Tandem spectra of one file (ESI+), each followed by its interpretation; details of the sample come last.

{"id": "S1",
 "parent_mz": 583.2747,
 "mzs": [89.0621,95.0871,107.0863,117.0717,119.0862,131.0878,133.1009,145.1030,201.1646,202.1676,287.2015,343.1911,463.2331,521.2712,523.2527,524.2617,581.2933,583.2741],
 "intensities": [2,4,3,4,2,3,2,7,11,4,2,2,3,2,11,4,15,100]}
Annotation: By mass alone: 145.1030 C11H13+, 119.0862 C9H11+, 107.0863 C8H11+. RT 4.1 min.

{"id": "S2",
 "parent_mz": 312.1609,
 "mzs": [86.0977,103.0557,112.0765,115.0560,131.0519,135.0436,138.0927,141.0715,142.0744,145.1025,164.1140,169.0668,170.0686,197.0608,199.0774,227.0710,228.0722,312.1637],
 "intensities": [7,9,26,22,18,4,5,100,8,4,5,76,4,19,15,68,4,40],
 "ann": ["C5H12N+","C8H7+","C6H10NO+","","","","C8H12NO+","C11H9+","","","","C12H9O+","","C13H9O2+","C13H11O2+","C14H11O3+ (loss of C5H11N)","","C19H22NO3+ (precursor)"]}
Annotation: Tentatively Piperettine, O=C(C=CC=CC=Cc1ccc2c(c1)OCO2)N1CCCCC1 (C19H21NO3, [M+H]+). (p = 0.69). RT 4.3 min.
Structure candidates for C19H21NO3 [M+H]+, most likely first: Piperettine, O=C(C=CC=CC=Cc1ccc2c(c1)OCO2)N1CCCCC1: 0.69; something else: 0.31

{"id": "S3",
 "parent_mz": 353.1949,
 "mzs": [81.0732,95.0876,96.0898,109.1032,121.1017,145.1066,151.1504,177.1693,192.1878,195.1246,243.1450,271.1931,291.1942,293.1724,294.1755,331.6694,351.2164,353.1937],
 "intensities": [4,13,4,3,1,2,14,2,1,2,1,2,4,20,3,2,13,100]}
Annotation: Best ion formula, uncertain: C17H30NaO6+. This scan alone may not settle the call. RT 4.3 min.

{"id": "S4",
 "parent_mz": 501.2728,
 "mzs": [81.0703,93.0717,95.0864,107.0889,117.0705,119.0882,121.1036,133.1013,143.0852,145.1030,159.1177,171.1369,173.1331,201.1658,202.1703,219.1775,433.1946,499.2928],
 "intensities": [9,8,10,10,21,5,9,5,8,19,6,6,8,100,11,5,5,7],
 "ann": ["C6H9+","","C7H11+","","C9H9+","","","C10H13+","","C11H13+","C12H15+","","C13H17+","C15H21+","","","",""]}
Annotation: Likely formula C25H40O10 ([M+H]+, ion C25H41O10+). (p = 0.78). RT 4.1 min.

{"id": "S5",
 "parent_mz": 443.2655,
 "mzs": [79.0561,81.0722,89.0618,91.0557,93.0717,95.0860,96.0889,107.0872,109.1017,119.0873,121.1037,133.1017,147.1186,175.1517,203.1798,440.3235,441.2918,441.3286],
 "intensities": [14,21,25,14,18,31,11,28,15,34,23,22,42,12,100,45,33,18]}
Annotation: Likely formula C23H38O8 ([M+H]+, ion C23H39O8+). Some main peaks are unassigned, so the spectrum may be mixed. RT 4.3 min.

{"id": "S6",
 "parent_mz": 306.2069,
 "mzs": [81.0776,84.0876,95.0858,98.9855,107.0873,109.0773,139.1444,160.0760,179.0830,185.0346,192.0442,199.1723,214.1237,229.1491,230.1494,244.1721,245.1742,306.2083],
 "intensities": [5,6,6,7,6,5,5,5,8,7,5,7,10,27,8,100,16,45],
 "ann": ["","","C7H11+","","","","","C10H10NO+","","","","","","","","C16H22NO+ (loss of C2H6O2)","","C18H28NO3+ (precursor)"]}
Annotation: Best ion formula, uncertain: C18H28NO3+. (p = 0.88). RT 4.3 min.
Structure candidates for C18H27NO3 [M+H]+, most likely first: Droxypropine, CCC(=O)C1(c2ccccc2)CCN(CCOCCO)CC1: 0.25; something else: 0.75

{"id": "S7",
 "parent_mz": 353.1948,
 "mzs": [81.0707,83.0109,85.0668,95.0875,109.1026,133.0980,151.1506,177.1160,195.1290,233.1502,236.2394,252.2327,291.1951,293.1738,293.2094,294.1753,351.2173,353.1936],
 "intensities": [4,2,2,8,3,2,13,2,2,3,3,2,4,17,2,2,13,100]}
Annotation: Best ion formula, uncertain: C17H30NaO6+. This scan alone may not settle the call. RT 4.3 min.

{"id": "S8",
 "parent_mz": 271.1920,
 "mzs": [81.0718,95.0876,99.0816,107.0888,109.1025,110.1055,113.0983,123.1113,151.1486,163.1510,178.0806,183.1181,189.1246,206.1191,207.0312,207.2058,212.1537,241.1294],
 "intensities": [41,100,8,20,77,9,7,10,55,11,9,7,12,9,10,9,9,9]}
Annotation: Ion formula C15H27O4+; adduct and structure open. This scan alone may not settle the call. Some main peaks are unassigned, so the spectrum may be mixed. RT 4.1 min.

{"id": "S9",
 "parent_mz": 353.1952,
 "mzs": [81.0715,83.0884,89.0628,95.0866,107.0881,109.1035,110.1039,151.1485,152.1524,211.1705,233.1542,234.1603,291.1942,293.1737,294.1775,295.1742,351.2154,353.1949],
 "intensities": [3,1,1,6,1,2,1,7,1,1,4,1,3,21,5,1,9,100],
 "ann": ["","","","C7H11+","","","","C11H19+","","C13H23O2+","C15H21O2+","","C16H28NaO3+ (loss of CH2O3)","C15H26NaO4+ (loss of C2H4O2)","","","","C17H30NaO6+ (precursor)"]}
Annotation: Best ion formula, uncertain: C17H30NaO6+. This scan alone may not settle the call. (p = 0.77). RT 4.1 min.

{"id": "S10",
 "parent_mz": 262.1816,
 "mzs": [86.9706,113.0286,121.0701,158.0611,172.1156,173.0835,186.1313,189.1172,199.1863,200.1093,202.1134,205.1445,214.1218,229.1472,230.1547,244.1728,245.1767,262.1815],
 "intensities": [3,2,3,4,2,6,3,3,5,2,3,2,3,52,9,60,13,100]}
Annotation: Best ion formula, uncertain: C16H24NO2+. This scan alone may not settle the call. RT 4.3 min.

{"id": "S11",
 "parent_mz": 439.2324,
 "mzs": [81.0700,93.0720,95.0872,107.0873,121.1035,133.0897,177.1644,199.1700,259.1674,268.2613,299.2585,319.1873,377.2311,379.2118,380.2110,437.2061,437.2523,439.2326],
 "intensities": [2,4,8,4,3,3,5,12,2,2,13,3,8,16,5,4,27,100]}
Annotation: Best ion formula, uncertain: C21H36NaO8+. This scan alone may not settle the call. RT 4.3 min.

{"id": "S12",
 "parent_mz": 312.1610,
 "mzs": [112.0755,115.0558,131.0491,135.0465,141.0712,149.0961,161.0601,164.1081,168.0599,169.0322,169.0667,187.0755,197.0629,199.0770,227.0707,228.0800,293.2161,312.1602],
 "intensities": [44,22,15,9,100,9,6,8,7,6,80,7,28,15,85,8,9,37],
 "ann": ["C6H10NO+","C9H7+","C9H7O+","","C11H9+","C10H13O+","C10H9O2+","C10H14NO+","","","C12H9O+","","","C13H11O2+","C14H11O3+ (loss of C5H11N)","","","C19H22NO3+ (precursor)"]}
Annotation: Tentatively Piperettine, O=C(C=CC=CC=Cc1ccc2c(c1)OCO2)N1CCCCC1 (C19H21NO3, [M+H]+). (p = 0.69). RT 4.3 min.
Structure candidates for C19H21NO3 [M+H]+, most likely first: Piperettine, O=C(C=CC=CC=Cc1ccc2c(c1)OCO2)N1CCCCC1: 0.69; something else: 0.31

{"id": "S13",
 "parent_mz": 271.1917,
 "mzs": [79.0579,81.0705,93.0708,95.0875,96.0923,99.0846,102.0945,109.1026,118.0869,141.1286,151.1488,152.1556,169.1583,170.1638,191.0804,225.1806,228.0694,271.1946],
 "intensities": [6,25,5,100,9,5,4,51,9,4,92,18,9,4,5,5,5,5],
 "ann": ["","C6H9+","C7H9+","","","","","C8H13+","","C9H17O+","C11H19+","","","","","","","C15H27O4+ (precursor)"]}
Annotation: Likely formula C15H26O4 ([M+H]+, ion C15H27O4+). This scan alone may not settle the call. (p = 0.84). RT 4.1 min.

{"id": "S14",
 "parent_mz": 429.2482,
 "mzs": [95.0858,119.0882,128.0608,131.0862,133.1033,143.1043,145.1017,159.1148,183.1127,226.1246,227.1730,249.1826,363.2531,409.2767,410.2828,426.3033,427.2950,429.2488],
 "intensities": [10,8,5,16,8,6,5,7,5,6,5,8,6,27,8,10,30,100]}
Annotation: By mass alone: 145.1017 C11H13+, 131.0862 C10H11+, 95.0858 C7H11+. RT 4.3 min.

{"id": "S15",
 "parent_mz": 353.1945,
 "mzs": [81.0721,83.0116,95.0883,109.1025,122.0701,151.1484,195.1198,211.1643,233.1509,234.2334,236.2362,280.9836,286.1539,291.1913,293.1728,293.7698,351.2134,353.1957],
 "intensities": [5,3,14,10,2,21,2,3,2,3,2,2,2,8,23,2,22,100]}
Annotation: Best ion formula, uncertain: C17H30NaO6+. This scan alone may not settle the call. RT 4.3 min.

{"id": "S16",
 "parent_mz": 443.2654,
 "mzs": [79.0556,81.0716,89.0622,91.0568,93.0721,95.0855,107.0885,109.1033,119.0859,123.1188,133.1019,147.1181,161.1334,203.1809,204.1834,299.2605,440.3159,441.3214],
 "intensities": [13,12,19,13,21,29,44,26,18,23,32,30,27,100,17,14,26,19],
 "ann": ["C6H7+","","","","","C7H11+","","","C9H11+","","C10H13+","C11H15+","C12H17+","C15H23+","","C18H35O3+","",""]}
Annotation: Best ion formula, uncertain: C23H39O8+. This scan alone may not settle the call. (p = 0.86). RT 4.3 min.
Structure candidates for C23H38O8 [M+H]+, most likely first: Cochliobolin E, CC(=O)OCC1C2C(COC3OC(CO)C(O)C(O)C3O)=C(C)C1(C)CCC2C(C)C: 0.18; CC(=O)OCC1OC(OC2C(C(C)C)CCC(C)=CCCC3(C)OC23)C(O)C(O)C1O: 0.03; something else: 0.79

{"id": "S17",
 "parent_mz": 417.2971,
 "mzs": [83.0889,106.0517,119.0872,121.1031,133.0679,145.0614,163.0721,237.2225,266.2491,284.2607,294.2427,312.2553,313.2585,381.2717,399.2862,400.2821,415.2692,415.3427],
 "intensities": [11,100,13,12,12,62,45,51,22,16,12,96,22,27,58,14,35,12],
 "ann": ["","","C9H11+","","","C5H9N2O3+","C5H11N2O4+","C16H29O+","C17H32NO+","C17H34NO2+","","C18H34NO3+","","","C21H39N2O5+ (loss of H2O)","","",""]}
Annotation: Likely formula C21H40N2O6 ([M+H]+, ion C21H41N2O6+). Class: Carboxylic acids and derivatives. (p = 0.94). RT 4.3 min.
Structure candidates for C21H40N2O6 [M+H]+, most likely first: CCCCCCCCCCCCCC(O)CC(=O)NCC(=O)NC(CO)C(=O)O (in silico): 0.20; CC(C)CCCCCCCCCCC(O)CC(=O)NCC(=O)NC(CO)C(=O)O (in silico): 0.04; something else: 0.76

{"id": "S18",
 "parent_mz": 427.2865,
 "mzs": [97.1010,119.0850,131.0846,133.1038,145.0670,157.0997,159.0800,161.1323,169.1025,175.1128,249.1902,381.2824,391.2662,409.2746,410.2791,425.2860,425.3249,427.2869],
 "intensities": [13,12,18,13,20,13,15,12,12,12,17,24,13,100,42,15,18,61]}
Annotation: Best ion formula, uncertain: C27H39O4+. RT 4.3 min.

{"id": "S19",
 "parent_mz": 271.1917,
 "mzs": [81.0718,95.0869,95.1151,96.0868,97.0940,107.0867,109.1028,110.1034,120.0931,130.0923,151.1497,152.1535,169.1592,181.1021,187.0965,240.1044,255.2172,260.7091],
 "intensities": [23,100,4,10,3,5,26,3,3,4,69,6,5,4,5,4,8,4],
 "ann": ["","C7H11+","","","","C8H11+","C8H13+","","","","C11H19+","","C11H21O+","","","","",""]}
Annotation: Likely formula C15H26O4 ([M+H]+, ion C15H27O4+). This scan alone may not settle the call. (p = 0.87). RT 4.3 min.
Structure candidates for C15H26O4 [M+H]+, most likely first: [(Z)-2-acetyloxyundec-5-enyl] acetate, CCCCCC=CCCC(COC(C)=O)OC(C)=O: 0.07; CC(=O)OCCC1C(C)(C)CCCC1(C)OC(C)=O: 0.03; something else: 0.90

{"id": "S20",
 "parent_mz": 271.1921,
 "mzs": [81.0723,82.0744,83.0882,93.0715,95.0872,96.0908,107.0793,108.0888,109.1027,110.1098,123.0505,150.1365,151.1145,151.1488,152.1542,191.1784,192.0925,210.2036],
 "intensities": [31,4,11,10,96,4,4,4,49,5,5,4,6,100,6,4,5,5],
 "ann": ["","","","","","","","","C8H13+","","","","","C11H19+","","","",""]}
Annotation: Likely formula C15H26O4 ([M+H]+, ion C15H27O4+). This scan alone may not settle the call. (p = 0.86). RT 4.1 min.

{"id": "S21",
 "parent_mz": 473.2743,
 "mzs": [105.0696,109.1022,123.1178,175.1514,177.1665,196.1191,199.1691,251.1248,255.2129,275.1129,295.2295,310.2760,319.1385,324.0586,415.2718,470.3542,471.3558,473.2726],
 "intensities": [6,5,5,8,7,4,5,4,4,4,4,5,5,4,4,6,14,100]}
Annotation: By mass alone: 123.1178 C9H15+, 109.1022 C8H13+. RT 4.3 min.

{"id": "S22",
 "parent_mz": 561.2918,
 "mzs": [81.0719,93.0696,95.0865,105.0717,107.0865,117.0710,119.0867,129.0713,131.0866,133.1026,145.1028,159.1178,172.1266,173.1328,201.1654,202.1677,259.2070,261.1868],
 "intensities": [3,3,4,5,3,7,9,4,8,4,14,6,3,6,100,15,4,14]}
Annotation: By mass alone: 173.1328 C13H17+, 159.1178 C12H15+, 145.1028 C11H13+, 131.0866 C10H11+, 119.0867 C9H11+, 117.0710 C9H9+. RT 4.1 min.

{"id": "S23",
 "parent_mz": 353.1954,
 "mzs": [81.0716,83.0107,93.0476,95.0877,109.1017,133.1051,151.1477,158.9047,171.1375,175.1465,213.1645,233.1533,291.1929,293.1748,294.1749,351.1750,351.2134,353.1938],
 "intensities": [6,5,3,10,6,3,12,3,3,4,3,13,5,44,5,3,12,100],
 "ann": ["","C2H4NaO2+","","","C8H13+","","","","","","C16H21+","C13H22NaO2+","","C15H26NaO4+ (loss of C2H4O2)","","","","C17H30NaO6+ (precursor)"]}
Annotation: Best ion formula, uncertain: C17H30NaO6+. This scan alone may not settle the call. (p = 0.77). RT 4.1 min.

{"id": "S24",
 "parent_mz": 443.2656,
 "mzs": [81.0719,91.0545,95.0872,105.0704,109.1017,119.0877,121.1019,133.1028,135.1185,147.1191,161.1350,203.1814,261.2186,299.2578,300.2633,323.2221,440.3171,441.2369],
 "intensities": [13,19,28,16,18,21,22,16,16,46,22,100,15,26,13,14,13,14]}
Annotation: Best ion formula, uncertain: C23H39O8+. This scan alone may not settle the call. RT 4.3 min.

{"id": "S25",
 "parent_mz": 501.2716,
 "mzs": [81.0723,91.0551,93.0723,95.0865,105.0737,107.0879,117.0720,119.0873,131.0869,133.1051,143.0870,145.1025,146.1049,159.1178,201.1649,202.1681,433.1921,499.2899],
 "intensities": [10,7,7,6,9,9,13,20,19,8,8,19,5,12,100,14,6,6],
 "ann": ["","C7H7+","","C7H11+","","","","C9H11+","C10H11+","","C11H11+","C11H13+","","C12H15+","C15H21+","","",""]}
Annotation: Best ion formula, uncertain: C25H41O10+. This scan alone may not settle the call. (p = 0.80). RT 4.1 min.

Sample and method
Species: Homo sapiens
Instrument: maXis
Run details: material: feces (swab extract); extract: 90% ethanol-water
Title: AMG Veg 500 09222016
Tags: fecal, American Gut, plant eaters
